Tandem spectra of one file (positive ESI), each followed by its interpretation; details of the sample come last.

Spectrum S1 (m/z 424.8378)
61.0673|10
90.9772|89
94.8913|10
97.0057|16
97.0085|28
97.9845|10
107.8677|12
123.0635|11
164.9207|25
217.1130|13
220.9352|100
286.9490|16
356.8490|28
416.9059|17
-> Reads as inorganic or metal-containing ion. The spectrum may be mixed. Elutes at 2027 s. CE 27.5.

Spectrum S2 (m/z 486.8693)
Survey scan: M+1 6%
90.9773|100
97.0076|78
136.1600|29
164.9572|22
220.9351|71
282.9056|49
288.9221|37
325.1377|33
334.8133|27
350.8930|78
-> Reads as inorganic or metal-containing ion. Elutes at 2028 s. CE 27.5.

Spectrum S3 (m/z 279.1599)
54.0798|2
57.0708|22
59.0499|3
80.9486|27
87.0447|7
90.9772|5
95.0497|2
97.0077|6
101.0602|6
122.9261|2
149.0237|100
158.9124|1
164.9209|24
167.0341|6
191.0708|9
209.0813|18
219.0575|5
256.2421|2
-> Ranked ion formulas (unconfirmed): C16H23O4+ (score 0.69, explains 50%). The first would be C16H22O4 as [M+H]+. Under C16H23O4+: assigned ions: 209.0813 C11H13O4+, 191.0708 C11H11O3+, 167.0341 C8H7O4+, 149.0237 C8H5O3+, 101.0602 C5H9O2+, 87.0447 C4H7O2+, 57.0708 C4H9+. The spectrum may be mixed. Elutes at 2029 s. CE 27.5.

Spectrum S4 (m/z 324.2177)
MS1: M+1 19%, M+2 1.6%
54.0436|17
59.0500|54 C3H7O+
87.0447|26 C4H7O2+
97.0075|74
115.0757|26 C6H11O2+
135.0807|23 C9H11O+ (loss of C9H19NO3)
149.0237|100 C8H5O3+ (loss of C10H25NO)
161.8945|18
193.8546|20
240.0937|23
244.1585|28
280.7218|23
-> Best ion formula, uncertain: C18H30NO4+. Elutes at 2029 s. CE 27.5.

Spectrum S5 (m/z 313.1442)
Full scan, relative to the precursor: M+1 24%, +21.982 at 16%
59.0500|2
66.0431|2
77.0476|2
90.8771|2
90.9768|2
91.0549|100 C7H7+
97.0085|4
98.9850|2
149.0236|25 C8H5O3+ (loss of C11H16O)
159.0209|2
164.9210|8
186.1619|2
191.0706|4 C11H11O3+ (loss of C8H10O)
209.0817|5 C11H13O4+ (loss of C8H8)
209.9722|2
215.0833|2
234.9336|2
247.9423|2
-> Likely Benzyl butyl phthalate, CCCCOC(=O)c1ccccc1C(=O)OCc1ccccc1 or a close isomer (C19H20O4, [M+H]+). Elutes at 2029 s. CE 27.5.
Possible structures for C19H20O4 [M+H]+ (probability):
  Benzyl butyl phthalate, CCCCOC(=O)c1ccccc1C(=O)OCc1ccccc1 0.81
  not listed 0.19

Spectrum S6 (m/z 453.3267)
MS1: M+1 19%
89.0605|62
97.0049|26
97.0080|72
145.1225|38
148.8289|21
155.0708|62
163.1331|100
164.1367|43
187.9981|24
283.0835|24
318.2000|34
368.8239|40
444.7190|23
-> Ion formula C22H46NO8+; adduct and structure open. What was isolated is the M+1 isotope of that ion. Elutes at 2030 s. CE 27.5.

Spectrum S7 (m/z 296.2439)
59.0500|100 C3H7O+
65.9452|15
87.0448|27 C4H7O2+
90.9774|45
97.0053|13
97.0080|32
101.0603|49 C5H9O2+ (loss of C9H25NO3)
101.0967|50 C6H13O+ (loss of C8H21NO4)
117.0915|43 C6H13O2+ (loss of C8H21NO3)
164.9210|38
176.8835|18
217.0552|16
251.1858|37 C12H27O5+ (loss of C2H7N)
-> Best ion formula, uncertain: C14H34NO5+. The call may need more than this one scan. The spectrum may be mixed. Elutes at 2030 s. CE 27.5.
Possible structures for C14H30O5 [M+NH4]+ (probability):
  1-[2-[2-[2-(2-ethoxyethoxy)ethoxy]ethoxy]ethoxy]butane, CCCCOCCOCCOCCOCCOCC 0.35
  not listed 0.65

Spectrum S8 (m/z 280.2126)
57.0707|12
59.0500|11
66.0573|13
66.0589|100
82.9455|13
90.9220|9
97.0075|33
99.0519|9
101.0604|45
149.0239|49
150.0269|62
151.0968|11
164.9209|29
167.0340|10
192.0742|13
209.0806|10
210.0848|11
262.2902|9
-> Best ion formula, uncertain: C13H30NO5+. Much of the strong signal is not assigned to this ion. The spectrum may be mixed. Elutes at 2030 s. CE 27.5.

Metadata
Source: Homo sapiens
MS platform: Thermo Q Exactive Orbitrap
Method: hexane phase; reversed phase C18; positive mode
Treatment: adipogenic differentiation cocktail
Extract: hexane phase
Material: Adipocyte spheroids
Strain: TERT-hWA
Time: day 19
Title: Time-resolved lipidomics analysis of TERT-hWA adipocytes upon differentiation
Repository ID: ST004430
